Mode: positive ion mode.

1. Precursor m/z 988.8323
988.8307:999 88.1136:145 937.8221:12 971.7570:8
Tentative composition C64H110NO6+. Retention time: 590 s.

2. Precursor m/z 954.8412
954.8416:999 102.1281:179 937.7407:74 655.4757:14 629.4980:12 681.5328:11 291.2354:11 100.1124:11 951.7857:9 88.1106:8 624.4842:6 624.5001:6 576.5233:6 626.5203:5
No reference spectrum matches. Formula: undetermined. Small ions: 102.1281 C6H16N+, 100.1124 C6H14N+. Retention time: 596 s.

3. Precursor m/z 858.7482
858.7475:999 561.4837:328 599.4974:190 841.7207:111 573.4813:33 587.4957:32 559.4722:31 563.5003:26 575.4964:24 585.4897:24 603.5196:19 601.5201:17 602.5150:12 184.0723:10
Tentative composition C54H98NO6+. What was isolated is the M+2 isotope of that ion. Retention time: 597 s.

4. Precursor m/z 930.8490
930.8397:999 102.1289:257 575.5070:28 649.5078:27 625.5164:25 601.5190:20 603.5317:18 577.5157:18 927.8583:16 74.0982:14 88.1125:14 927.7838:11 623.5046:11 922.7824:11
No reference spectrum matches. Formula: undetermined. Small ions: 102.1289 C6H16N+, 88.1125 C5H14N+. Retention time: 610 s.

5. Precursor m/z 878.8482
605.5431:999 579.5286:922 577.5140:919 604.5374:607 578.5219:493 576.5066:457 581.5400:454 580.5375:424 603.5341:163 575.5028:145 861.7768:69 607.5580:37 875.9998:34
Tentative composition C56H112NO5+. This scan alone may not settle the call. Some main peaks are unassigned, so the spectrum may be mixed. Retention time: 638 s.

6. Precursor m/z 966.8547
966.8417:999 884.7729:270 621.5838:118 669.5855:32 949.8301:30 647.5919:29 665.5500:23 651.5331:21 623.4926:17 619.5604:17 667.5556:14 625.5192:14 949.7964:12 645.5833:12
Tentative composition C62H112NO6+. Confidence 0.60. Retention time: 647 s.
Annotated peaks: 966.8417 C62H112NO6+ precursor | 884.7729 C56H102NO6+ loss of C6H10 | 669.5855 C44H77O4+ | 665.5500 C44H73O4+ | 651.5331 C43H71O4+ | 645.5833 C42H77O4+ | 625.5192 C41H69O4+ | 621.5838 C40H77O4+

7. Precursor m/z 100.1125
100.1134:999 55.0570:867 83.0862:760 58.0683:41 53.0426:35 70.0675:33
Composition C6H14N+; not identified further. Retention time: 686 s.

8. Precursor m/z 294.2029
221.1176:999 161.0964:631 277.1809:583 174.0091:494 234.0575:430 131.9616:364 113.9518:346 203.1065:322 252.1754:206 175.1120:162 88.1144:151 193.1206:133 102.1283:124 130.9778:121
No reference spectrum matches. Formula: undetermined. Small ions: 102.1283 C6H16N+. Retention time: 720 s.

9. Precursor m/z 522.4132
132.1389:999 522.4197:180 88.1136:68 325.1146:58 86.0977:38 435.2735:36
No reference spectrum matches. Formula candidates: C31H56NO5+, score 0.19. Small ions: 132.1389 C7H18NO+. Retention time: 723 s.

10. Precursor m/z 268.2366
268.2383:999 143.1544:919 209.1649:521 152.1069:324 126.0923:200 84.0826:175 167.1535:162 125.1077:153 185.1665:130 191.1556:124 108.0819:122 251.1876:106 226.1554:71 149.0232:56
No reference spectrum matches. Formula candidates: C15H30N3O+, score 0.08. Small ions: 143.1544 C8H19N2+. Retention time: 739 s.

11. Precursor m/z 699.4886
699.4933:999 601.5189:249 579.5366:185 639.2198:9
Ion C37H73NaO8P+, likely [M+Na]+ of C37H73O8P; structure open. Class: Glycerophospholipids. Confidence 0.80. Retention time: 744 s.
Annotated peaks: 699.4933 C37H73NaO8P+ precursor | 601.5189 C37H70NaO4+ loss of H3PO4 | 579.5366 C35H72NaO4+

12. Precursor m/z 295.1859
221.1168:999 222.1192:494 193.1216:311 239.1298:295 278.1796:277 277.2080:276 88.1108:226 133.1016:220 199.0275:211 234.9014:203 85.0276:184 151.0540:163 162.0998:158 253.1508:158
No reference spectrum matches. Formula: undetermined. Small ions: 133.1016 C10H13+. Retention time: 757 s.

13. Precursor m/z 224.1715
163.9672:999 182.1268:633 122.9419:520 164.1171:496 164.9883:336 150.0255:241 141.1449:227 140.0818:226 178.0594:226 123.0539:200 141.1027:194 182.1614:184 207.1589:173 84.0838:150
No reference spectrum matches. Formula: undetermined. Losses from the precursor: C2H2O to 182.1614. Retention time: 809 s.

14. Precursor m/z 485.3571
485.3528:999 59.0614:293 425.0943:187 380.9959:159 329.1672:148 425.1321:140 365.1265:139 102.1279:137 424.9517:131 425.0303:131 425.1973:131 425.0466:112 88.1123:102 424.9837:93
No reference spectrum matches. Formula: undetermined. Small ions: 102.1279 C6H16N+, 88.1123 C5H14N+, 59.0614 C2H7N2+. Retention time: 810 s.

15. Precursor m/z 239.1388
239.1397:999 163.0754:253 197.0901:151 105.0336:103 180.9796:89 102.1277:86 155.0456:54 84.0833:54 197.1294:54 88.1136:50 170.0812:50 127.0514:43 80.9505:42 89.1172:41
Tentative composition C12H19N2O3+. The call may need more than this one scan. Confidence 0.64. Retention time: 820 s.
Annotated peaks: 239.1397 C12H19N2O3+ precursor | 197.1294 C10H17N2O2+ loss of C2H2O | 170.0812 C8H12NO3+ loss of C4H7N | 163.0754 C10H11O2+ loss of C2H8N2O | 155.0456 C6H7N2O3+ loss of C6H12 | 127.0514 C5H7N2O2+ | 105.0336 C7H5O+ | 102.1277 C6H16N+

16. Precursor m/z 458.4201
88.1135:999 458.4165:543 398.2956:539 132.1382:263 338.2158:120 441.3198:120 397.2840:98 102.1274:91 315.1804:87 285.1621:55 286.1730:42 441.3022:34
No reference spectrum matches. Formula: undetermined. Small ions: 132.1382 C7H18NO+, 102.1274 C6H16N+. Retention time: 834 s.

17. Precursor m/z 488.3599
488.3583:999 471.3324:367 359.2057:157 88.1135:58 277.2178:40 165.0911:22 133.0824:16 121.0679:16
Tentatively CC(C)(C)CC(C)(C)c1ccc(OCCOCCOCCOCCOCCOCCO)cc1 or a related isomer (C26H46O7, [M+NH4]+). Class: Benzene and substituted derivatives. Confidence 0.53. Retention time: 912 s.
Annotated peaks: 488.3583 C26H50NO7+ precursor | 471.3324 C26H47O7+ loss of NH3 | 359.2057 C18H31O7+ | 165.0911 C10H13O2+
Candidates for C26H46O7 [M+NH4]+, with the chance of each: 45% CC(C)(C)CC(C)(C)c1ccc(OCCOCCOCCOCCOCCOCCO)cc1 | 55% none of these

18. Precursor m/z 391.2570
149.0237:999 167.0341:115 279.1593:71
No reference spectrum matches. Formula candidates: C22H35N2O4+, score 0.22. Retention time: 915 s.

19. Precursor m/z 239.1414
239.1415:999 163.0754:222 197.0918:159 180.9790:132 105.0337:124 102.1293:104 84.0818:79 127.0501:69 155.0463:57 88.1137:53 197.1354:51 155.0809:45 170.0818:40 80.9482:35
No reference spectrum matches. Formula: undetermined. Small ions: 84.0818 C5H10N+. Retention time: 966 s.

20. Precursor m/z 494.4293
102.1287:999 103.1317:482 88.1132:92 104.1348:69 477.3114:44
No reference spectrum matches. Formula: undetermined. Small ions: 102.1287 C6H16N+, 88.1132 C5H14N+. Retention time: 1028 s.

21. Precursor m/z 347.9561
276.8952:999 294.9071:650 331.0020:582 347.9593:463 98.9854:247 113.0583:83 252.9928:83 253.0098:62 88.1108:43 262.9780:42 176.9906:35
Reads as inorganic or metal-containing ion. Confidence 0.80. Retention time: 1067 s.

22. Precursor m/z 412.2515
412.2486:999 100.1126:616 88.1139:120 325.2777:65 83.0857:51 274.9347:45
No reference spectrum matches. Formula candidates: C22H38NO4S+, score 0.28; C25H35ClN3+, score 0.11. Small ions: 100.1126 C6H14N+, 83.0857 C6H11+. Retention time: 1089 s.

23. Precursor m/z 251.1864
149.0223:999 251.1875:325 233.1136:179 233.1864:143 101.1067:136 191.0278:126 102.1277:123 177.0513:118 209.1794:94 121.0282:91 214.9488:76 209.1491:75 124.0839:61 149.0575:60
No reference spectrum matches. Formula: undetermined. Small ions: 102.1277 C6H16N+, 101.1067 C5H13N2+. Retention time: 1108 s.

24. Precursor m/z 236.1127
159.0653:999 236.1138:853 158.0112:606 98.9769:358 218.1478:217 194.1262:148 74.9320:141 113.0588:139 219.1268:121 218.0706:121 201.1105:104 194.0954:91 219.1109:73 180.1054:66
Likely triacetin, CC(=O)OCC(COC(C)=O)OC(C)=O or a close isomer (C9H14O6, [M+NH4]+). Retention time: 1196 s.

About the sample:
Organism or sample type: Mus musculus
Health: diabetic
Genotype: db/db
Material: plasma
Enos background: +/+
Data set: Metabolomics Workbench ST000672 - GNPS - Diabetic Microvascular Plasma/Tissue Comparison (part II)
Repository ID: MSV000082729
